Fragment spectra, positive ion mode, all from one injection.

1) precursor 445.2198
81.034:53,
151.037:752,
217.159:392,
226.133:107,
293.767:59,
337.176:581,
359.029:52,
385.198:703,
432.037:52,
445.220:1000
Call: Ion C23H34NaO7+, likely [M+Na]+ of C23H34O7; structure open. RT 5.2 min.

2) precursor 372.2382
73.029:69 [C3H5O2+],
91.058:66,
98.024:121 [C4H4NO2+],
100.040:85 [C4H6NO2+],
102.937:42,
102.994:46,
116.035:112 [C4H6NO3+],
124.076:139 [C7H10NO+],
142.087:126 [C7H12NO2+],
184.097:121 [C9H14NO3+],
202.107:1000 [C9H16NO4+]
Call: Tentative composition C19H34NO6+. RT 5.3 min.

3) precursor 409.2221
53.039:76 [C4H5+],
67.055:118 [C5H7+],
81.034:547 [C5H5O+],
81.070:122 [C6H9+],
95.086:722 [C7H11+],
97.065:60 [C6H9O+],
111.044:74 [C6H7O2+],
113.060:122 [C6H9O2+],
121.101:150 [C9H13+],
123.081:1000 [C8H11O+],
135.080:81 [C9H11O+],
141.072:57,
163.112:192 [C11H15O+],
188.012:50,
191.107:57 [C12H15O2+],
209.117:216,
224.008:120,
224.030:94
Call: Ion C22H33O7+, likely [M+H]+ of C22H32O7; structure open. RT 5.3 min.
Structure candidates, most likely first: 0.12 CCCC=CC=CC(=O)OC1C(C)OC2(C)C(OC(C)=O)C(C)C(=O)OC2C1C as [M+H]+ (in silico) | 0.07 Botcinin A, CCCCC(O)C=CC(=O)OC1C(C)OC2(C)C(OC(C)=O)C(C)C(=O)OC2C1C as [M+H-H2O]+ | 0.81 something else

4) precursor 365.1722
149.020:65,
151.037:148 [C6H8NaO3+],
215.142:31 [C13H20NaO+],
255.135:28,
334.064:28,
365.172:1000 [precursor]
Call: Tentative composition C21H26NaO4+. RT 5.7 min.

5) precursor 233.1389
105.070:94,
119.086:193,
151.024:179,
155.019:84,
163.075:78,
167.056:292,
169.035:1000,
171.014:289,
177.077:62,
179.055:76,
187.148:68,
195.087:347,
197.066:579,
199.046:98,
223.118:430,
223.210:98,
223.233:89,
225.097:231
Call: Formula: undetermined. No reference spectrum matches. RT 5.8 min.

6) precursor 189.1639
81.070:131 [C6H9+],
83.086:46 [C6H11+],
95.086:98 [C7H11+],
105.070:108 [C8H9+],
107.086:103 [C8H11+],
119.086:292 [C9H11+],
133.101:507 [C10H13+],
145.101:59 [C11H13+],
147.117:332 [C11H15+],
148.087:50,
150.045:108,
161.133:109 [C12H17+],
167.055:141,
168.055:542,
189.164:1000 [precursor]
Call: The ion is C14H21+. RT 5.9 min.

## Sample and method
Listed for the study as a whole: Botrytis cinerea, Bacillus subtilis
Mass spectrometer: Q Exactive HF
Preparation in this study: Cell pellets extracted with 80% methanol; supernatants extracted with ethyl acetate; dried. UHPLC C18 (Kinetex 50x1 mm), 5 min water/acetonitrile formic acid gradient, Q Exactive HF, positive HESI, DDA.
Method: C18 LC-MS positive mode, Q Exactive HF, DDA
Dataset: Botrytis-Bacillus - Interaction
Tags: Biofilm, microbial ecology, Un-targeted Metabolomics
Repository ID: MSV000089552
